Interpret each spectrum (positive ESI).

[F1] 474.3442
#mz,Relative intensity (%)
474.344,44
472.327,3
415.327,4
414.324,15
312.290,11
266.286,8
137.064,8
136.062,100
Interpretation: Ion formula probably C26H44N5O3+. Likely class: Imidazopyrimidines. Confidence 0.58. It comes off at 405 s.
Peaks:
136.062: C5H6N5+
266.286: C18H36N+
312.290: C19H38NO2+
414.324: C24H40N5O+ (C2H4O2 lost)
474.344: C26H44N5O3+ precursor

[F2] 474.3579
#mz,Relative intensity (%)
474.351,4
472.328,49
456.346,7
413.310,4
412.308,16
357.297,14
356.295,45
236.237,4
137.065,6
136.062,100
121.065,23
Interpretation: Ion formula probably C29H48NO4+. Confidence 0.70. It comes off at 380 s.
Peaks:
121.065: C8H9O+
136.062: C4H10NO4+
236.237: C16H30N+
356.295: C24H38NO+
456.346: C29H46NO3+ (H2O lost)

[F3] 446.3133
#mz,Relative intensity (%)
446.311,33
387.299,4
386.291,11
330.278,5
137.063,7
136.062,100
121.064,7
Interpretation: No annotation. It comes off at 372 s.

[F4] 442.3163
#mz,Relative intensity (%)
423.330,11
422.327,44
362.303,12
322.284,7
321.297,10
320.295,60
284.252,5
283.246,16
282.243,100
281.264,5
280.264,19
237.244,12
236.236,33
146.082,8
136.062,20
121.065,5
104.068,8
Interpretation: Ion formula probably C24H44NO6+. Another ion of the same compound would help confirm this. Confidence 0.80. It comes off at 367 s.
Peaks:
121.065: C8H9O+
146.082: C6H12NO3+
280.264: C18H34NO+
282.243: C17H32NO2+
320.295: C21H38NO+

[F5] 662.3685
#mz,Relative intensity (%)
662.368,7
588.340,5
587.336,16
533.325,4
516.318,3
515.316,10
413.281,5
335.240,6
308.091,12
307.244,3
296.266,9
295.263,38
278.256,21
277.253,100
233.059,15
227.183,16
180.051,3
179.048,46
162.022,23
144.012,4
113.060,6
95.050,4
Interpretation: Losses from the precursor: C2H5NO2 to 587.336. Fragments with one fitting formula: 113.060 C6H9O2+. It comes off at 386 s.

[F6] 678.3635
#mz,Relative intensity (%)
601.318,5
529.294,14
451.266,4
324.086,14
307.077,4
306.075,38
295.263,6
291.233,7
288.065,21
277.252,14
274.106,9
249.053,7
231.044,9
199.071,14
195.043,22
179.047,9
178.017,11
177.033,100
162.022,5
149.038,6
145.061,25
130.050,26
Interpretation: Fragments with one fitting formula: 145.061 C5H9N2O3+, 130.050 C5H8NO3+. It comes off at 369 s.

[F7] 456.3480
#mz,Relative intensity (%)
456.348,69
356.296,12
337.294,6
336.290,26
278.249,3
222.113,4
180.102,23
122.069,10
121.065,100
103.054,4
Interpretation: C29H46NO3+; most likely C29H45NO3 as [M+H]+. No structure assigned. Confidence 0.71. It comes off at 397 s.
Peaks:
121.065: C8H9O+
180.102: C10H14NO2+
336.290: C21H38NO2+
356.296: C24H38NO+
456.348: C29H46NO3+ precursor

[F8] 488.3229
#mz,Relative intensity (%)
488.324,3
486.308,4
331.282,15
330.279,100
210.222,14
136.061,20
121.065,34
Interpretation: Ranked ion formulas (unconfirmed): C25H46NO8+ (score 0.33, explains 75%). Fragments with one fitting formula: 121.065 C8H9O+. It comes off at 389 s.

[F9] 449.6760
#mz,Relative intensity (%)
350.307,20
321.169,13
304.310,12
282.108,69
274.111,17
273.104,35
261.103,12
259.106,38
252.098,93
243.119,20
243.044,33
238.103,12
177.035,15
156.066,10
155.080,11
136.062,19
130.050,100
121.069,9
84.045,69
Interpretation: Fragments with one fitting formula: 156.066 C7H10NO3+, 130.050 C5H8NO3+. It comes off at 404 s.

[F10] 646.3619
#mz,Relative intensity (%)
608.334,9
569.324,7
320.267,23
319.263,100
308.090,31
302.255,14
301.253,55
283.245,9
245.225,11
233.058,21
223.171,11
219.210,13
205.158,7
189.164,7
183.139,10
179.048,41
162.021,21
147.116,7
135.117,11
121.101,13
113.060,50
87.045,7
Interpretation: Fragments with one fitting formula: 135.117 C10H15+, 121.101 C9H13+, 113.060 C6H9O2+. It comes off at 366 s.

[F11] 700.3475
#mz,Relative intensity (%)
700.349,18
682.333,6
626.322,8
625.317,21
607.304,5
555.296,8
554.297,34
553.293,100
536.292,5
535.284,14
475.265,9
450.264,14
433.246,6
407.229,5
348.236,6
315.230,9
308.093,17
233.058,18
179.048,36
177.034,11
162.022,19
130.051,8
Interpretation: Losses from the precursor: C2H5NO2 to 625.317. Fragments with one fitting formula: 130.051 C5H8NO3+. It comes off at 366 s.

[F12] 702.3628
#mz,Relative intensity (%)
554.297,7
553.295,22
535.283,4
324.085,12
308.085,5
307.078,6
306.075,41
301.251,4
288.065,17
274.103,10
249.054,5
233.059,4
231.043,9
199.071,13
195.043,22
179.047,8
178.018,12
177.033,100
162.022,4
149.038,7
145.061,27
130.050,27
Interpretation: Fragments with one fitting formula: 145.061 C5H9N2O3+, 130.050 C5H8NO3+. It comes off at 363 s.

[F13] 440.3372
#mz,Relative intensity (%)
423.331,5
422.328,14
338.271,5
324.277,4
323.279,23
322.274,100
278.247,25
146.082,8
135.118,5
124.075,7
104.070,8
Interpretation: Ion formula probably C25H46NO5+. Confidence 0.66. It comes off at 362 s.
Peaks:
104.070: C4H10NO2+
124.075: C7H10NO+
135.118: C10H15+
146.082: C6H12NO3+
322.274: C20H36NO2+
422.328: C25H44NO4+ (H2O lost)

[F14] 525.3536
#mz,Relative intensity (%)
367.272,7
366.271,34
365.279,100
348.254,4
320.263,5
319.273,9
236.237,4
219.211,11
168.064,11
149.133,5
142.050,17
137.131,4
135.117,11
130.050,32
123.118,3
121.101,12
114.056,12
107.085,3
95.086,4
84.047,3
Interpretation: Fragments with one fitting formula: 142.050 C6H8NO3+, 135.117 C10H15+, 130.050 C5H8NO3+, 121.101 C9H13+, 114.056 C5H8NO2+. It comes off at 374 s.

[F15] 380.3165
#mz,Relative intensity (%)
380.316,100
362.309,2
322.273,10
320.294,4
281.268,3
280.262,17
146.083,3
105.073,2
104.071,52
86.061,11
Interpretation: Fragments with one fitting formula: 104.071 C4H10NO2+, 86.061 C4H8NO+. It comes off at 375 s.

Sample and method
Source given for the study: food metagenome
Mass spectrometer: maXis
Method: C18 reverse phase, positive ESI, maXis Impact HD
Extract: ethanol-water
Material: food
Dataset: GFOP - Food - Plate1-26;28
Repository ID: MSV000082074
